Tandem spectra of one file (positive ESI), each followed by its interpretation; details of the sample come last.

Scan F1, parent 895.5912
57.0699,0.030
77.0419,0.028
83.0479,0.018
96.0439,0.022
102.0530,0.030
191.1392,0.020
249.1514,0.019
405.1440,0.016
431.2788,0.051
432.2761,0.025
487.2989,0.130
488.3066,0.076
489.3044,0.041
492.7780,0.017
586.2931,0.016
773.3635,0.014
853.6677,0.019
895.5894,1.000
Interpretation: Small ions: 102.0530 C4H8NO2+, 57.0699 C4H9+. Observed at 144 s.

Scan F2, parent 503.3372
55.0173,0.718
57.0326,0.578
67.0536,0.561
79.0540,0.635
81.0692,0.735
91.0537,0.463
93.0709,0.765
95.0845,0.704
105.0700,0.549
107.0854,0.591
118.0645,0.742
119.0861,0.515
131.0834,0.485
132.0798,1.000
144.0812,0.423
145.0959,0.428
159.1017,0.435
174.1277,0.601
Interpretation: Small ions: 174.1277 C12H16N+, 144.0812 C10H10N+, 107.0854 C8H11+, 105.0700 C8H9+, 93.0709 C7H9+, 57.0326 C3H5O+, 55.0173 C3H3O+. Observed at 128 s.

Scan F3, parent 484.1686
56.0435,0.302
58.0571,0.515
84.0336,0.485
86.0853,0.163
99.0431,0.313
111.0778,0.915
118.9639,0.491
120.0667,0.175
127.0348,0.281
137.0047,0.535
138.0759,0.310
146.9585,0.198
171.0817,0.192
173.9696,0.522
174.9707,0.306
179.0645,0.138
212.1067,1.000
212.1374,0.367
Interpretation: Best ion formula, uncertain: C22H27N3NaO8+. Another ion of the same compound would help confirm this. Observed at 68 s.
Assigned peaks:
  212.1067 C14H14NO+
  179.0645 C5H11N2O5+
  138.0759 C4H12NO4+
  120.0667 C4H10NO3+
  111.0778 C5H12NaO+
  99.0431 C5H7O2+

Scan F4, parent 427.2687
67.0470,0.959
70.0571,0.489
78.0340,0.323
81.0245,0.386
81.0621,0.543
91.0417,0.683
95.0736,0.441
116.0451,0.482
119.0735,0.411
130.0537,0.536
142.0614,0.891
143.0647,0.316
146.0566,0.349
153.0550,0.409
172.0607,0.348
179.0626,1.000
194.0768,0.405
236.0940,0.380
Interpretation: Small ions: 78.0340 C5H4N+. Observed at 93 s.

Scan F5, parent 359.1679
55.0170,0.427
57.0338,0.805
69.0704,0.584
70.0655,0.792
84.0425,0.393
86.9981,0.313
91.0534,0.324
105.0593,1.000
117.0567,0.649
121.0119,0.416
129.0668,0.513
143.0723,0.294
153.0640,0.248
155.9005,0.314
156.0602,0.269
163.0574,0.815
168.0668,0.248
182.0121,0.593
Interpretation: Small ions: 70.0655 C4H8N+, 69.0704 C5H9+, 57.0338 C3H5O+, 55.0170 C3H3O+. Often a marker: 70.0655 (proline immonium); isomers are possible. Observed at 70 s.

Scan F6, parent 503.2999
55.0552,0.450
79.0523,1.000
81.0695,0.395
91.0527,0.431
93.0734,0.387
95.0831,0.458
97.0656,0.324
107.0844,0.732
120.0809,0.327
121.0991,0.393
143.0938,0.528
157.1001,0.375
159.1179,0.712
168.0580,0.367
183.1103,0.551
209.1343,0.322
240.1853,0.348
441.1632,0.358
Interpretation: Small ions: 120.0809 C8H10N+, 55.0552 C4H7+. Often a marker: 120.0809 (phenylalanine immonium); isomers are possible. Observed at 97 s.

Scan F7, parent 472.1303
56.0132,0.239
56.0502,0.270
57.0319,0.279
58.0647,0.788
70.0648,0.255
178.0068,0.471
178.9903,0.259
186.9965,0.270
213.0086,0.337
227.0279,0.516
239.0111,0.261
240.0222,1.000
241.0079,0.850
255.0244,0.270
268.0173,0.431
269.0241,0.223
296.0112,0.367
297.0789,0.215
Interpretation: Small ions: 70.0648 C4H8N+, 58.0647 C3H8N+, 57.0319 C3H5O+, 56.0502 C3H6N+, 56.0132 C2H2NO+. Often a marker: 70.0648 (proline immonium); isomers are possible. Observed at 45 s.

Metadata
Organism or sample type: Antarctic bacteria
Instrument: Agilent QTOF
Medium: CGA
Title: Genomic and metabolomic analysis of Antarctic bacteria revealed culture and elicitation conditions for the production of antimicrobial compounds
Tags: Metabolome, Antarctic, Bacteria
